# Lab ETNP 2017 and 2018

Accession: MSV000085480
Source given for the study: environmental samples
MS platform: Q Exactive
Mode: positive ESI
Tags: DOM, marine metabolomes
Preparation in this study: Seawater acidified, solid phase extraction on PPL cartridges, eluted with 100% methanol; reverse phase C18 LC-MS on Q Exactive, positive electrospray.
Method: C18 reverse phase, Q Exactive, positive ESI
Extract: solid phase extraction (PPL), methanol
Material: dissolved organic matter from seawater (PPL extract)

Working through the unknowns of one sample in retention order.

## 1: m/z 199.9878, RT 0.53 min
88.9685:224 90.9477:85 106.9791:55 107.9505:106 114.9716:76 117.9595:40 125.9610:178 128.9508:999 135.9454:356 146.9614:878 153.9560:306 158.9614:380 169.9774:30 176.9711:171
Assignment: Reads as inorganic or metal-containing ion.

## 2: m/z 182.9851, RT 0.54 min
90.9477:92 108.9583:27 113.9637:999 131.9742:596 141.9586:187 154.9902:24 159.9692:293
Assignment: Reads as inorganic or metal-containing ion.

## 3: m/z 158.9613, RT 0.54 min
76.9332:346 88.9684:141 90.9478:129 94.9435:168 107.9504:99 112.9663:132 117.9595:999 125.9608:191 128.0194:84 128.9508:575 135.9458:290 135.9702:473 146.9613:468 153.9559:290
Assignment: Reads as inorganic or metal-containing ion.

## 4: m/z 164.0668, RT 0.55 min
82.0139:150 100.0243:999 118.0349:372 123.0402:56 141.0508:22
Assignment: Reads as magnesium adduct ion (MgC6H10N3O+).

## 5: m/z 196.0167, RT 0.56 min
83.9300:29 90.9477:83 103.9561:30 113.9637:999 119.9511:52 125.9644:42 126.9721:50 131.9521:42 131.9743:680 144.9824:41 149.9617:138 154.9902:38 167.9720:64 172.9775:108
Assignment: Reads as inorganic or metal-containing ion.

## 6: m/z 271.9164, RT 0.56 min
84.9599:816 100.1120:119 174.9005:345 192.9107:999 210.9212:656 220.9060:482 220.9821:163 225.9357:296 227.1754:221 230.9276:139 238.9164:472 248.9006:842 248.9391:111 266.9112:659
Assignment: Reads as inorganic or metal-containing ion.

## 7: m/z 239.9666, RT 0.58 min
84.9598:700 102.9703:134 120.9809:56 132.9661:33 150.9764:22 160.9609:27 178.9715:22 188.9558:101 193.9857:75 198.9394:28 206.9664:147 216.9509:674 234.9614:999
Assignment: Reads as inorganic or metal-containing ion.

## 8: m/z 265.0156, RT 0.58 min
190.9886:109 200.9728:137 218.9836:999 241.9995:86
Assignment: Reads as metal adduct ion.

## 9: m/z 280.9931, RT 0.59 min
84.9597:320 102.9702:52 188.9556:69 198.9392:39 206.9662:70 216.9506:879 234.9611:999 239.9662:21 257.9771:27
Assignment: Reads as inorganic or metal-containing ion.

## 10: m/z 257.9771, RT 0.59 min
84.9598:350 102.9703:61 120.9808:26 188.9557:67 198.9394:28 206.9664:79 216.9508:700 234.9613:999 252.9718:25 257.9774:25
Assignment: Reads as inorganic or metal-containing ion.

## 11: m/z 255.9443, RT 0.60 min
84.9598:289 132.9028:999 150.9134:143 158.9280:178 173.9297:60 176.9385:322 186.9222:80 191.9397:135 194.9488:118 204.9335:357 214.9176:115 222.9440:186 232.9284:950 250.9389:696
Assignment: Reads as inorganic or metal-containing ion.

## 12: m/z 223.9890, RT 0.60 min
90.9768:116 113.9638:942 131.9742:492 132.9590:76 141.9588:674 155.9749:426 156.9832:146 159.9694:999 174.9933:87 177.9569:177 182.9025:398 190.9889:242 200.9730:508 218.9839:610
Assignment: Reads as inorganic or metal-containing ion.

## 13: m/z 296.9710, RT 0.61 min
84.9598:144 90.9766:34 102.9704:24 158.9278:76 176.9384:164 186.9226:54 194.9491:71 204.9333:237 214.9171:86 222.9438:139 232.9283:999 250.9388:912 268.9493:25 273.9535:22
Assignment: Reads as inorganic or metal-containing ion.

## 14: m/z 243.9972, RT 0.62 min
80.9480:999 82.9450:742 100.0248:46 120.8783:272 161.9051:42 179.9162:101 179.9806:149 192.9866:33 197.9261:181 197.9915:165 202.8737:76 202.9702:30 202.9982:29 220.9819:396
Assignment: Reads as inorganic or metal-containing ion.

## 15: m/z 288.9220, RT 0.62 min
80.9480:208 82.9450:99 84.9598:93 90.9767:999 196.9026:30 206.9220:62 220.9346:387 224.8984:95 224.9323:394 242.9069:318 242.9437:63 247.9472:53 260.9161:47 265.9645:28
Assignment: Reads as inorganic or metal-containing ion.
